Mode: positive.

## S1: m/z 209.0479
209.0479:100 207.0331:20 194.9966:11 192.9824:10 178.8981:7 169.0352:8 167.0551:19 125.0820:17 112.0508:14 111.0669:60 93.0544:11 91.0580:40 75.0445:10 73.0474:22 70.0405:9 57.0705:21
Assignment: Fragments with one fitting formula: 111.0669 C4H7N4+, 93.0544 C3H9O3+, 75.0445 C3H7O2+, 70.0405 C2H4N3+. No confident formula. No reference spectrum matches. It comes off at 895 s.

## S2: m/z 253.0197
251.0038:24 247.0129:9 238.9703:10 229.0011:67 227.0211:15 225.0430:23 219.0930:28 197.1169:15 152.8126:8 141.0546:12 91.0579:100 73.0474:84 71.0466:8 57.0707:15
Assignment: Reads as iron adduct ion (FeC7H17O4S+). (p = 0.92). It comes off at 896 s.

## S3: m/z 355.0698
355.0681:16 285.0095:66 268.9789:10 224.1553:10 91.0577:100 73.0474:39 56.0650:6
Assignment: Likely siloxane background ion. (p = 0.95). It comes off at 897 s.

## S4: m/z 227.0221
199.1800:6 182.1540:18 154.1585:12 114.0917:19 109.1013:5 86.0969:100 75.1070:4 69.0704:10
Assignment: Fragments with one fitting formula: 69.0704 C5H9+. No confident formula. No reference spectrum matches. It comes off at 896 s.

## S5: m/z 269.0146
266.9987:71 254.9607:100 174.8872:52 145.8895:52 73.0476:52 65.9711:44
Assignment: Likely inorganic or metal-containing ion. (p = 0.65). It comes off at 894 s.

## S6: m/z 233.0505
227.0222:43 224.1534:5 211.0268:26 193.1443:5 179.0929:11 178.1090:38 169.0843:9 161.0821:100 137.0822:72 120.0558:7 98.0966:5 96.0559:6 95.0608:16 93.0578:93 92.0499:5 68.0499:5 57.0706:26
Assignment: Fragments with one fitting formula: 120.0558 C6H6N3+, 92.0499 C6H6N+. No confident formula. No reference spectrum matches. It comes off at 895 s.

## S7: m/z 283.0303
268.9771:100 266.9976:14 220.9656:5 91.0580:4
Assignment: Likely inorganic or metal-containing ion. (p = 0.80). It comes off at 895 s.

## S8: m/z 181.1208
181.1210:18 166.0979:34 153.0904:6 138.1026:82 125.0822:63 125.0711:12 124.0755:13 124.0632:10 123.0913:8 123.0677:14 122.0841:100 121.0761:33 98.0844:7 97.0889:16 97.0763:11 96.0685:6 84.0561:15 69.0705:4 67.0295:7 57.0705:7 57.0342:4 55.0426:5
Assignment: Fragments with one fitting formula: 166.0979 C8H12N3O+, 138.1026 C7H12N3+, 125.0822 C5H9N4+, 125.0711 C6H9N2O+, 121.0761 C7H9N2+, 84.0561 C3H6N3+, 57.0705 C4H9+. No confident formula. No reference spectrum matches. It comes off at 899 s.

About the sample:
Instrument: Q Exactive HF
Preparation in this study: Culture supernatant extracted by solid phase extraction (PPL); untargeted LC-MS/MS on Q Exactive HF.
Extract: solid phase extraction (PPL)
Material: culture supernatant
Study: Iron Oxidizing Bacteria Exo-Metabolomics
Keywords: Non-targeted Metabolomics, Iron Oxidizing Bacteria, Exo-Metabolome
Repository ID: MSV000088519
